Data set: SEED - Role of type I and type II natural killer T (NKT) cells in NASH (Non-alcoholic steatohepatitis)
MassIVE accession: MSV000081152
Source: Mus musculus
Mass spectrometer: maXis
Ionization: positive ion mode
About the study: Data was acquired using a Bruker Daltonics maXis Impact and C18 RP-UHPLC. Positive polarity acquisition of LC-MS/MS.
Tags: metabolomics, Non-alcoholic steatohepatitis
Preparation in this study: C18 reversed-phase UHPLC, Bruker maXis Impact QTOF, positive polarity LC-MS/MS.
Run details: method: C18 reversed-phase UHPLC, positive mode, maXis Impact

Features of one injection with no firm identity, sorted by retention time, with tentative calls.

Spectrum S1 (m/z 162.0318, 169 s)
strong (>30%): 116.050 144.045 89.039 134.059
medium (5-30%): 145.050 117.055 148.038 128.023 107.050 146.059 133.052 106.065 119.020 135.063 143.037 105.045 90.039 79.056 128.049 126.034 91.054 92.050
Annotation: Not annotated.

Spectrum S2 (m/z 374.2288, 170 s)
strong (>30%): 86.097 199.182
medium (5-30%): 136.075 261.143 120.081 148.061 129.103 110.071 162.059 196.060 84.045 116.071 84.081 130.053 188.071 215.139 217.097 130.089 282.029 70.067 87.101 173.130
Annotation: Ion C17H32N3O6+, likely [M+H]+ of C17H31N3O6; structure open.
Possible structures for C17H31N3O6 [M+H]+ (probability): Leu-Leu-Glu, CC(C)CC(N)C(=O)NC(CC(C)C)C(=O)NC(CCC(=O)O)C(=O)O (9%); Ile-Ile-Glu, CCC(C)C(N)C(=O)NC(C(=O)NC(CCC(=O)O)C(=O)O)C(C)CC (5%); other (86%)
Peaks: 84.081: C5H10N+; 86.097: C5H12N+; 110.071: C5H8N3+; 116.071: C5H10NO2+; 120.081: C8H10N+; 129.103: C6H13N2O+; 136.075: C8H10NO+; 148.061: C5H10NO4+; 188.071: C11H10NO2+; 196.060: C9H10NO4+; 215.139: C10H19N2O3+

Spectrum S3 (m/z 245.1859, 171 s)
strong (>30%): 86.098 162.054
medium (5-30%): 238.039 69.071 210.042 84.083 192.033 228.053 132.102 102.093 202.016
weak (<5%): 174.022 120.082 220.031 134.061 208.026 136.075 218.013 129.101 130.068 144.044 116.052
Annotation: Composition C12H25N2O3+; not identified further. This scan alone may not settle the call.

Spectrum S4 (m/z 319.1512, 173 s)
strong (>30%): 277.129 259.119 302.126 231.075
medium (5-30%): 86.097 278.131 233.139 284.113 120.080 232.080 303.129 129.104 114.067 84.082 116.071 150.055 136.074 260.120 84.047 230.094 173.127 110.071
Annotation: Best ion formula, uncertain: C14H19N6O3+. This scan alone may not settle the call.
Peaks: 84.082: C5H10N+; 86.097: C5H12N+; 110.071: C5H8N3+; 114.067: C4H8N3O+; 116.071: C5H10NO2+; 120.080: C8H10N+; 150.055: C8H8NO2+; 233.139: C12H17N4O+; 259.119: C13H15N4O2+; 277.129: C13H17N4O3+; 284.113: C14H14N5O2+

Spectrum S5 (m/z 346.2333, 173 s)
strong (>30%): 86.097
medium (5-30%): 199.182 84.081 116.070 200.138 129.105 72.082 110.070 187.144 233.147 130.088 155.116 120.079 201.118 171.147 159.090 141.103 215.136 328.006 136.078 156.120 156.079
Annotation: Best ion formula, uncertain: C16H32N3O5+.
Possible structures for C16H31N3O5 [M+H]+ (probability): CCC(C)C(N)C(=O)NC(C(=O)NC(CCO)C(=O)O)C(C)CC (in silico) (6%); Ile-Thr-Ile, CCC(C)C(N)C(=O)NC(C(=O)NC(C(=O)O)C(C)CC)C(C)O (5%); Ile-Thr-Leu, CCC(C)C(N)C(=O)NC(C(=O)NC(CC(C)C)C(=O)O)C(C)O (4%); Ile-Ile-Thr, CCC(C)C(N)C(=O)NC(C(=O)NC(C(=O)O)C(C)O)C(C)CC (4%); Leu-Ile-Thr, CCC(C)C(NC(=O)C(N)CC(C)C)C(=O)NC(C(=O)O)C(C)O (4%); other (77%)
Peaks: 72.082: C4H10N+; 84.081: C5H10N+; 86.097: C5H12N+; 110.070: C5H8N3+; 116.070: C5H10NO2+; 141.103: C7H13N2O+; 187.144: C9H19N2O2+

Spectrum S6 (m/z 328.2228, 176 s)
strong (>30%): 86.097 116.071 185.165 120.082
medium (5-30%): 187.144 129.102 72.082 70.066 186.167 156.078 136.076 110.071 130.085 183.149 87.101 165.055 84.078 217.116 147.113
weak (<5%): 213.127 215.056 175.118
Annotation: Composition C16H30N3O4+; not identified further. Class: Carboxylic acids and derivatives.
Peaks: 70.066: C4H8N+; 72.082: C4H10N+; 110.071: C5H8N3+; 116.071: C5H10NO2+; 120.082: C8H10N+; 129.102: C6H13N2O+; 130.085: C6H12NO2+; 136.076: C8H10NO+; 147.113: C6H15N2O2+; 156.078: C6H10N3O2+; 165.055: C9H9O3+; 183.149: C10H19N2O+; 185.165: C10H21N2O+; 187.144: C9H19N2O2+; 213.127: C15H17O+

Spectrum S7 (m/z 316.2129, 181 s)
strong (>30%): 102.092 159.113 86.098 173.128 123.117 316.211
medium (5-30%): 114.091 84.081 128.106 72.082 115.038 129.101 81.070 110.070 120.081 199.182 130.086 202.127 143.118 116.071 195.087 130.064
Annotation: Best ion formula, uncertain: C16H30NO5+. This scan alone may not settle the call.

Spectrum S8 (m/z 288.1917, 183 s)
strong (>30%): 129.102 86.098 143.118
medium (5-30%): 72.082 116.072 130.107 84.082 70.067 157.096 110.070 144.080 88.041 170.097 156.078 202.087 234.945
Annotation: Ion C13H26N3O4+, likely [M+H]+ of C13H25N3O4; structure open. This scan alone may not settle the call.
Possible structures for C13H25N3O4 [M+H]+ (probability): Gly-Ile-Val, CCC(C)C(NC(=O)CN)C(=O)NC(C(=O)O)C(C)C (11%); Gly-Val-Ile, CCC(C)C(NC(=O)C(NC(=O)CN)C(C)C)C(=O)O (8%); Val-Gly-Ile, CCC(C)C(NC(=O)CNC(=O)C(N)C(C)C)C(=O)O (7%); Gly-Leu-Val, CC(C)CC(NC(=O)CN)C(=O)NC(C(=O)O)C(C)C (3%); other (71%)
Peaks: 110.070: C5H8N3+; 129.102: C6H13N2O+; 143.118: C7H15N2O+; 144.080: C10H10N+; 157.096: C7H13N2O2+; 170.097: C12H12N+

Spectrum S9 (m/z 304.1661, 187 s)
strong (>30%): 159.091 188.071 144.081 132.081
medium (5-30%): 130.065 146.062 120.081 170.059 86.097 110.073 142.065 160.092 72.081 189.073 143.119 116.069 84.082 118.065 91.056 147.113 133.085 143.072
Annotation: Tentatively Val-trp, CC(C)C(N)C(=O)NC(Cc1c[nH]c2ccccc12)C(=O)O or a related isomer (C16H21N3O3, [M+H]+). Class: Carboxylic acids and derivatives.
Possible structures for C16H21N3O3 [M+H]+ (probability): Val-trp, CC(C)C(N)C(=O)NC(Cc1c[nH]c2ccccc12)C(=O)O (59%); 2-(2-aminopentanoylamino)-3-(1H-indol-3-yl)propanoic acid, CCCC(N)C(=O)NC(Cc1c[nH]c2ccccc12)C(=O)O (7%); tryptophylvaline, CC(C)C(NC(=O)C(N)Cc1c[nH]c2ccccc12)C(=O)O (4%); other (30%)
Peaks: 72.081: C4H10N+; 86.097: C5H12N+; 118.065: C8H8N+; 120.081: C8H10N+; 130.065: C9H8N+; 132.081: C9H10N+; 142.065: C10H8N+; 143.119: C7H15N2O+; 144.081: C10H10N+; 147.113: C6H15N2O2+; 159.091: C10H11N2+; 170.059: C11H8NO+; 188.071: C11H10NO2+

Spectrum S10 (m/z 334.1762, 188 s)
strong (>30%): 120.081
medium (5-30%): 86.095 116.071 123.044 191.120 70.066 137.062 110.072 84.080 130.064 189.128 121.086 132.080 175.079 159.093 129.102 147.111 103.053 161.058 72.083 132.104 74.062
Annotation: Ion C17H24N3O4+, likely [M+H]+ of C17H23N3O4; structure open.
Possible structures for C17H23N3O4 [M+H]+ (probability): Ala-Phe-Pro, CC(N)C(=O)NC(Cc1ccccc1)C(=O)N1CCCC1C(=O)O (19%); Phe-Ala-Pro, CC(NC(=O)C(N)Cc1ccccc1)C(=O)N1CCCC1C(=O)O (7%); other (74%)
Peaks: 116.071: C5H10NO2+; 120.081: C8H10N+; 123.044: C7H7O2+; 129.102: C6H13N2O+; 130.064: C9H8N+; 132.080: C9H10N+; 189.128: C13H17O+

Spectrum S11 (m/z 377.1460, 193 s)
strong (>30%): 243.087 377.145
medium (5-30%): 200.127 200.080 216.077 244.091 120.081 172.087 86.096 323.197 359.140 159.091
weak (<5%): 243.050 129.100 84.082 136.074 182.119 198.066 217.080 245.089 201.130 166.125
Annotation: Likely Riboflavin, Cc1cc2nc3c(=O)[nH]c(=O)nc-3n(CC(O)C(O)C(O)CO)c2cc1C (C17H20N4O6, [M+H]+). Class: Pteridines and derivatives.
Possible structures for C17H20N4O6 [M+H]+ (probability): Riboflavin, Cc1cc2nc3c(=O)[nH]c(=O)nc-3n(CC(O)C(O)C(O)CO)c2cc1C (87%); other (13%)
Peaks: 86.096: C5H12N+; 120.081: C8H10N+; 159.091: C10H11N2+; 172.087: C10H10N3+; 200.080: C8H12N2O4+•; 216.077: C11H10N3O2+; 377.145: C17H21N4O6+ precursor

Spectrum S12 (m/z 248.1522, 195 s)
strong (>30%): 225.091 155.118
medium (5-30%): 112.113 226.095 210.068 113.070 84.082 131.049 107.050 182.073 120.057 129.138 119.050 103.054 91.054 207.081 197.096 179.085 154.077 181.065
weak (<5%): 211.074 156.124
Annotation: Low-mass fragments fit 155.118 C8H15N2O+, 129.138 C7H17N2+, 112.113 C7H14N+.

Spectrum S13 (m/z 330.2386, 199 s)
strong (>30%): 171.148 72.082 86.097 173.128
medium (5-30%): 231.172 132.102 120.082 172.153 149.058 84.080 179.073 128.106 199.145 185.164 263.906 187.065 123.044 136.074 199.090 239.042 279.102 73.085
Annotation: Ion C16H32N3O4+, likely [M+H]+ of C16H31N3O4; structure open.
Possible structures for C16H31N3O4 [M+H]+ (probability): Val-Val-Leu, CC(C)CC(NC(=O)C(NC(=O)C(N)C(C)C)C(C)C)C(=O)O (29%); Val-Val-Ile, CCC(C)C(NC(=O)C(NC(=O)C(N)C(C)C)C(C)C)C(=O)O (18%); other (53%)
Peaks: 72.082: C4H10N+; 84.080: C5H10N+; 86.097: C5H12N+; 123.044: C7H7O2+; 132.102: C6H14NO2+; 149.058: C7H7N3O+•; 171.148: C9H19N2O+; 173.128: C8H17N2O2+; 185.164: C10H21N2O+

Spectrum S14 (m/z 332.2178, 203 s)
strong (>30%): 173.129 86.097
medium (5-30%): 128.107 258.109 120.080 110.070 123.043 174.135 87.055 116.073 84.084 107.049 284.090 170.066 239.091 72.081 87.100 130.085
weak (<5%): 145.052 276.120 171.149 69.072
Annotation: Best ion formula, uncertain: C15H30N3O5+.
Possible structures for C15H29N3O5 [M+H]+ (probability): Ser-Leu-Leu, CC(C)CC(NC(=O)C(CC(C)C)NC(=O)C(N)CO)C(=O)O (15%); Ser-Ile-Ile, CCC(C)C(NC(=O)C(NC(=O)C(N)CO)C(C)CC)C(=O)O (4%); Thr-Val-Leu, CC(C)CC(NC(=O)C(NC(=O)C(N)C(C)O)C(C)C)C(=O)O (4%); Ser-Ile-Leu, CCC(C)C(NC(=O)C(N)CO)C(=O)NC(CC(C)C)C(=O)O (4%); Ser-Leu-Ile, CCC(C)C(NC(=O)C(CC(C)C)NC(=O)C(N)CO)C(=O)O (3%); other (70%)
Peaks: 72.081: C4H10N+; 86.097: C5H12N+; 87.055: C3H7N2O+; 107.049: C7H7O+; 120.080: C8H10N+; 123.043: C7H7O2+; 128.107: C7H14NO+; 171.149: C9H19N2O+; 173.129: C8H17N2O2+

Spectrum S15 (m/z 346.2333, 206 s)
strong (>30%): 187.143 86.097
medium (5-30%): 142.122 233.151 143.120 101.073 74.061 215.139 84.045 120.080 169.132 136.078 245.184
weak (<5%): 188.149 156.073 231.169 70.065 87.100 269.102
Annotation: Ion C16H32N3O5+, likely [M+H]+ of C16H31N3O5; structure open. Class: Polypeptides. This scan alone may not settle the call.
Peaks: 74.061: C3H8NO+; 84.045: C4H6NO+; 86.097: C5H12N+; 120.080: C8H10N+; 142.122: C8H16NO+; 187.143: C9H19N2O2+; 215.139: C10H19N2O3+
